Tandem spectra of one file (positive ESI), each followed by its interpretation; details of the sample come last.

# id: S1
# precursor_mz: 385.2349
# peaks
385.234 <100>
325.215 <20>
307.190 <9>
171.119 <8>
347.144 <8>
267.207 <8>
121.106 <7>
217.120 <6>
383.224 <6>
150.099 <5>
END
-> Best ion formula, uncertain: C22H34NaO4+. Confidence 0.84. Eluted at 4.5 min.
Peaks: 217.120 C12H18NaO2+; 307.190 C18H27O4+; 385.234 C22H34NaO4+ precursor
Possible structures for C22H34O4 [M+Na]+ (probability): CC(=O)OC1CC2C(C)(CO)CCCC2(C)C2CCC3(C)C=CC12C3O 0.11; CC(=O)OC1CC2C3(C=CC1(CO)C3)CCC1C(C)(C)CCC(O)C12C 0.05; CC(=O)OC1CCC(C)(C)C2CCC34C=CC(CO)(C3)C(O)CC4C12C 0.04; other 0.80

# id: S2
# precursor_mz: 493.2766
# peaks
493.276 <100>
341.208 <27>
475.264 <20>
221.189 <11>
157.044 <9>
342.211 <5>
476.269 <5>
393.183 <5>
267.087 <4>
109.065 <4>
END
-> C25H42NaO8+; most likely C25H42O8 as [M+Na]+. No structure assigned. Confidence 0.81. Eluted at 6.9 min.
Peaks: 109.065 C7H9O+; 221.189 C15H25O+; 267.087 C13H15O6+; 341.208 C20H30NaO3+; 475.264 C25H40NaO7+; 493.276 C25H42NaO8+ precursor
Possible structures for C25H42O8 [M+Na]+ (probability): CCCCCC(O)C=CC1C(=O)CC(O)C1CCCCCCC(=O)OC(CO)COC(C)=O 0.16; CCCCCC(O)C=CC1C(=O)CC(O)C1CCCCCCC(=O)OCC(CO)OC(C)=O 0.13; CCCCCC(O)C=CC1C(=O)CC(O)C1CCCCCCC(=O)OCC(O)COC(C)=O 0.10; other 0.61

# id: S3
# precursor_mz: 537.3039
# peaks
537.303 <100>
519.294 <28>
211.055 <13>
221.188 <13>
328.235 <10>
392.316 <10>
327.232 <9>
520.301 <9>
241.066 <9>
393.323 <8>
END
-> Mass differences fit H2O to 519.294. Eluted at 7.4 min.

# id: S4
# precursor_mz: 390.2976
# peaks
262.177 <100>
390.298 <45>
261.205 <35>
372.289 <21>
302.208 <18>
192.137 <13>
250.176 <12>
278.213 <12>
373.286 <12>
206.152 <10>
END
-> Ranked ion formulas (unconfirmed): C22H41NNaO3+, score 0.12; C19H40N3O5+, score 0.11. Eluted at 6.9 min.

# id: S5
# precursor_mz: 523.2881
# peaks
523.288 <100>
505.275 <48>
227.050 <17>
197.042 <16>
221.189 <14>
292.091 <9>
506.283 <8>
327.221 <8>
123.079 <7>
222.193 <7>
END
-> Mass differences fit H2O to 505.275. Eluted at 7.2 min.

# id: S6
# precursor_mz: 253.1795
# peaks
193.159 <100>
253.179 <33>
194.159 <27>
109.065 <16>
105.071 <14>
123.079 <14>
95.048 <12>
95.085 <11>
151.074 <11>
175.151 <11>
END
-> C15H25O3+; most likely C15H24O3 as [M+H]+. No structure assigned. Confidence 0.70. Eluted at 4.0 min.
Peaks: 95.048 C6H7O+; 95.085 C7H11+; 105.071 C8H9+; 109.065 C7H9O+; 193.159 C13H21O+; 253.179 C15H25O3+ precursor

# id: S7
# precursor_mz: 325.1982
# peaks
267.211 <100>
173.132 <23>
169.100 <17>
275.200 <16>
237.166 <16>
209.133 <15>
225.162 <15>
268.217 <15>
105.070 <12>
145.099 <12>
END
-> Fragments with one fitting formula: 173.132 C13H17+, 169.100 C13H13+, 105.070 C8H9+. Eluted at 4.5 min.

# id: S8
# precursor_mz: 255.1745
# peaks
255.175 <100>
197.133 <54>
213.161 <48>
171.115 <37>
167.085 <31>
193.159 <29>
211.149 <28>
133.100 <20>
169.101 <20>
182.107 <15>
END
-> Ion formula C18H23O+; adduct and structure open. Eluted at 4.1 min.

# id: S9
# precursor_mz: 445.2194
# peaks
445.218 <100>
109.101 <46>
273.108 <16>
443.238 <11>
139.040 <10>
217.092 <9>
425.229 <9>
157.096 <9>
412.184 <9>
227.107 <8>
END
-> Fragments with one fitting formula: 139.040 C7H7O3+, 109.101 C8H13+. Eluted at 3.2 min.

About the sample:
Species: Cyanobacteria
MS platform: maXis
Dataset: Cyanobacteria Plate 32 33 34
